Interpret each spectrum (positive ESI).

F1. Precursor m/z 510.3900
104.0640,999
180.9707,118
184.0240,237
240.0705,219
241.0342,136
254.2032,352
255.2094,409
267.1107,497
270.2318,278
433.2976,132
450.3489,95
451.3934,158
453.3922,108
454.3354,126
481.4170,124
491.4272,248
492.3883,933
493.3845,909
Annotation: Best ion formula, uncertain: C26H57NO6P+. Observed at 1390 s.

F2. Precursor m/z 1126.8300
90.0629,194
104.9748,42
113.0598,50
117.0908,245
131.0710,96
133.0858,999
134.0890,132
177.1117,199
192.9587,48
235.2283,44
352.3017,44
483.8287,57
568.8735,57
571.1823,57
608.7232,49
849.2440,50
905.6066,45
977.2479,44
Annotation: Fragments with one fitting formula: 133.0858 C6H13O3+, 117.0908 C6H13O2+, 113.0598 C6H9O2+. Formula: undetermined. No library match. Observed at 1424 s.

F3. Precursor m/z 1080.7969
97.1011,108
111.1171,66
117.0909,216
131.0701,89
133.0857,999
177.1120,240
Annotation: Likely formula C54H110O19 ([M+NH4]+, ion C54H114NO19+). Likely class: Organooxygen compounds. (p = 0.88). Observed at 1431 s.
Peak formulas, by exact mass: m/z 177.1120 C8H17O4+; m/z 133.0857 C6H13O3+; m/z 131.0701 C6H11O3+; m/z 117.0909 C6H13O2+; m/z 111.1171 C8H15+; m/z 97.1011 C7H13+
Candidates for C54H110O19 [M+NH4]+, with the chance of each: CCCCCCCCCCCCCCCCCCOCCOCCOCCOCCOCCOCCOCCOCCOCCOCCOCCOCCOCCOCCOCCOCCOCCOCCO (0.50); other (0.50)

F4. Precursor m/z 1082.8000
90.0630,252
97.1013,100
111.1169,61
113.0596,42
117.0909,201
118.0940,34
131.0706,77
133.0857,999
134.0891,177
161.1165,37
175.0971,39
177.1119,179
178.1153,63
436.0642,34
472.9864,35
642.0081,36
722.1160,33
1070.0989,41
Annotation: Likely formula C54H110O19 ([M+NH4]+, ion C54H114NO19+). What was isolated is the M+2 isotope of that ion. (p = 0.77). Observed at 1433 s.

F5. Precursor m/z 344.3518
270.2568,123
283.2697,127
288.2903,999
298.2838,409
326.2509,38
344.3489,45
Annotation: Composition C21H46NO2+; not identified further. A better scan would help confirm this. (p = 0.95). Observed at 1440 s.
Peak formulas, by exact mass: m/z 344.3489 C21H46NO2+ (precursor); m/z 288.2903 C17H38NO2+ loss of C4H8

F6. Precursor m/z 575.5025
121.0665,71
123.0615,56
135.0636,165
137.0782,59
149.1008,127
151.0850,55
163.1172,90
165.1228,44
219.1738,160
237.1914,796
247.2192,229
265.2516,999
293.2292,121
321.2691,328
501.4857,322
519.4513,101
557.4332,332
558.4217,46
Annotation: Best ion formula, uncertain: C37H67O4+. Observed at 1451 s.

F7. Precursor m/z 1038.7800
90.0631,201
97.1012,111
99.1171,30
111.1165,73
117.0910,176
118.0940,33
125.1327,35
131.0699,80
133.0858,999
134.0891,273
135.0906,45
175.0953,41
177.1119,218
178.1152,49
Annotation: Fragments with one fitting formula: 133.0858 C6H13O3+, 131.0699 C6H11O3+, 117.0910 C6H13O2+, 111.1165 C8H15+, 97.1012 C7H13+. Formula: undetermined. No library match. Observed at 1455 s.

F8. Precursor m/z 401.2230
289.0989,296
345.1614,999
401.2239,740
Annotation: Precursor loses C4H8 to 345.1614. Candidate ion formulas, none certain: C24H34O3P+ (92% of fragment height); C14H33N4O9+ (92% of fragment height). Assuming C24H34O3P+: assigned ions: 345.1614 C20H26O3P+, 289.0989 C16H18O3P+. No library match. Observed at 1468 s.

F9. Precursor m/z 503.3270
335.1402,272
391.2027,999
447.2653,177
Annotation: Likely formula C30H47O4P ([M+H]+, ion C30H48O4P+). (p = 0.72). Observed at 1479 s.
Peak formulas, by exact mass: m/z 447.2653 C26H40O4P+ loss of C4H8; m/z 391.2027 C22H32O4P+; m/z 335.1402 C18H24O4P+
Candidates for C30H47O4P [M+H]+, with the chance of each: bis(2,4-ditert-butylphenyl) ethyl phosphate, CCOP(=O)(Oc1ccc(C(C)(C)C)cc1C(C)(C)C)Oc1ccc(C(C)(C)C)cc1C(C)(C)C (0.06); CC(C)(C)c1cc(CP(=O)(O)Cc2cc(C(C)(C)C)c(O)c(C(C)(C)C)c2)cc(C(C)(C)C)c1O (0.04); bis(2,4-ditert-butylphenyl) 2-hydroxyethyl phosphite, CC(C)(C)c1ccc(OP(OCCO)Oc2ccc(C(C)(C)C)cc2C(C)(C)C)c(C(C)(C)C)c1 (0.04); other (0.86)

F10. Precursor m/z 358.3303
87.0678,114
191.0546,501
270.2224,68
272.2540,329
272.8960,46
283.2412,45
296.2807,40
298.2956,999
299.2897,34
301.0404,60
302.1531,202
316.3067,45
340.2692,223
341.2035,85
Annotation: Composition C21H44NO3+; not identified further. A better scan would help confirm this. Much of the strong signal is not assigned to this ion. Observed at 1486 s.

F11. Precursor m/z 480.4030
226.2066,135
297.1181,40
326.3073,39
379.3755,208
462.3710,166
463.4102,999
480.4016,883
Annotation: Best ion formula, uncertain: C29H54NO4+. A better scan would help confirm this. Observed at 1491 s.

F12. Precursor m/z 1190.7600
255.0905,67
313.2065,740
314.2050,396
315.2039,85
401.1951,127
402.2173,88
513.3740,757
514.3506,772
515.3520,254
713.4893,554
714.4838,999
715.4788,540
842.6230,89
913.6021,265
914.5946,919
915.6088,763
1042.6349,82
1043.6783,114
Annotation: Best ion formula, uncertain: C63H106N5O16+. What was isolated is the M+2 isotope of that ion. (p = 0.56). Observed at 1495 s.

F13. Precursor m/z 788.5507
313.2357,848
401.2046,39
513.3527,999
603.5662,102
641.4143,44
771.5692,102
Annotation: Best ion formula, uncertain: C42H78NO12+. A better scan would help confirm this. Observed at 1503 s.

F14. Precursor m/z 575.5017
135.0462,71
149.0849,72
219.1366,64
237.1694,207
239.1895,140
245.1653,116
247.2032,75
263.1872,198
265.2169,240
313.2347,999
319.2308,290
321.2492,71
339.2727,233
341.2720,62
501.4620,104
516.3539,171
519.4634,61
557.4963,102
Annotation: Composition C37H67O4+; not identified further. A better scan would help confirm this. Observed at 1511 s.

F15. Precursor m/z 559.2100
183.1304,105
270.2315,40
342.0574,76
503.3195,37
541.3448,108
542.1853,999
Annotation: Precursor loses NH3 to 542.1853. Formula: undetermined. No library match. Observed at 1516 s.

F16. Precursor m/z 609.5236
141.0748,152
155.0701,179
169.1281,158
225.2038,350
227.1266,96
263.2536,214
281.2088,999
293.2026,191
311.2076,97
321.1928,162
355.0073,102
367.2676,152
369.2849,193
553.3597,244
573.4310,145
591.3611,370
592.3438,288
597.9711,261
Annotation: Fragments with one fitting formula: 155.0701 C8H11O3+. Formula: undetermined. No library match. Observed at 1516 s.

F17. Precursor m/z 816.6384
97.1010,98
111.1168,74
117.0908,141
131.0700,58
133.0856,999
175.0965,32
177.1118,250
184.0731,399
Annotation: Fragments with one fitting formula: 133.0856 C6H13O3+, 131.0700 C6H11O3+, 117.0908 C6H13O2+, 111.1168 C8H15+, 97.1010 C7H13+. Formula: undetermined. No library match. Observed at 1520 s.

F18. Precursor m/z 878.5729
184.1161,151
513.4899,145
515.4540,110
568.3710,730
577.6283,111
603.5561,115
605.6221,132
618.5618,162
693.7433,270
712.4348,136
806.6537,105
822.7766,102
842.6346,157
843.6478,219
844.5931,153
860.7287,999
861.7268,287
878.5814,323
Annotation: Best ion formula, uncertain: C45H85NO13P+. Much of the strong signal is not assigned to this ion. Observed at 1532 s.

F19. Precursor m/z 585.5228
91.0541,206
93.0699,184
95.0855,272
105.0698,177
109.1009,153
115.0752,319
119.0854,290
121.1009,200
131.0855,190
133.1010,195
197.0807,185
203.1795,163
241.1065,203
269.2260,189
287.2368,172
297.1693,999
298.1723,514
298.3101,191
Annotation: Fragments with one fitting formula: 133.1010 C10H13+, 131.0855 C10H11+, 121.1009 C9H13+, 119.0854 C9H11+, 115.0752 C6H11O2+, 109.1009 C8H13+, 105.0698 C8H9+, 95.0855 C7H11+, 93.0699 C7H9+, 91.0541 C7H7+. Formula: undetermined. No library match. Observed at 1533 s.

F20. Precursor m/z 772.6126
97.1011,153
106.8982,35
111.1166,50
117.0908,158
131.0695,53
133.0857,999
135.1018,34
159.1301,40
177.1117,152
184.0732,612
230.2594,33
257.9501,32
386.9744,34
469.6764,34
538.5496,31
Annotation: Fragments with one fitting formula: 133.0857 C6H13O3+, 117.0908 C6H13O2+, 97.1011 C7H13+. Formula: undetermined. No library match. Observed at 1541 s.

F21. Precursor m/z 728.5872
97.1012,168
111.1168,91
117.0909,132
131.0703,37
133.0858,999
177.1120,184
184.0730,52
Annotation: [M+NH4]+ of C38H78O11; a weak lead is CCCCCCCCCCCCCCCCCCOCCOCCOCCOCCOCCOCCOCCOCCOCCOCCO or something close to it. Likely class: Organooxygen compounds. (p = 0.62). Observed at 1564 s.
Peak formulas, by exact mass: m/z 117.0909 C6H13O2+; m/z 111.1168 C8H15+; m/z 97.1012 C7H13+
Candidates for C38H78O11 [M+NH4]+, with the chance of each: CCCCCCCCCCCCCCCCCCOCCOCCOCCOCCOCCOCCOCCOCCOCCOCCO (0.62); other (0.38)

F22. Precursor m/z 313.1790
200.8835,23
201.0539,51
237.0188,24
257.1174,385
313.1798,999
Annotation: Likely formula C20H24O3 ([M+H]+, ion C20H25O3+). (p = 0.89). Observed at 1571 s.
Peak formulas, by exact mass: m/z 313.1798 C20H25O3+ (precursor); m/z 257.1174 C16H17O3+ loss of C4H8; m/z 201.0539 C12H9O3+

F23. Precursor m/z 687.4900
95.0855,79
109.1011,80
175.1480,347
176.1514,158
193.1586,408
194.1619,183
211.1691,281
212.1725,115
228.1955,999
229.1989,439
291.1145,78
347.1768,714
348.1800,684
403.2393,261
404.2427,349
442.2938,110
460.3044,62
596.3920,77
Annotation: Fragments with one fitting formula: 109.1011 C8H13+, 95.0855 C7H11+. Formula: undetermined. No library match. Observed at 1582 s.

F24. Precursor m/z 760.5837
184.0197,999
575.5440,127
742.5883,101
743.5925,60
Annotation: Composition C42H83NO8P+; not identified further. A better scan would help confirm this. Observed at 1585 s.

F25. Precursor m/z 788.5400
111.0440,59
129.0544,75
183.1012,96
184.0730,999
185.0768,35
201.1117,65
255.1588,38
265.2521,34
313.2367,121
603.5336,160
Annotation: A weak lead: PS 36:2, C42H78NO10P, [M+H]+. (p = 0.54). Observed at 1597 s.
Peak formulas, by exact mass: m/z 603.5336 C39H71O4+; m/z 313.2367 C18H33O4+; m/z 201.1117 C10H17O4+; m/z 184.0730 C5H15NO4P+; m/z 183.1012 C10H15O3+; m/z 129.0544 C6H9O3+; m/z 111.0440 C6H7O2+

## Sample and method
Organism: Homo sapiens
Instrument: LTQ Orbitrap Velos
Preparation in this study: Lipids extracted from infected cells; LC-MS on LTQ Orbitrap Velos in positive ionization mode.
Sample metadata: method: lipidomics, positive ionization, LTQ Orbitrap Velos; dose: MOI 5; strain: 2B4; material: cells; time: 48 h post-infection; treatment: icSARS-CoV infection
Project: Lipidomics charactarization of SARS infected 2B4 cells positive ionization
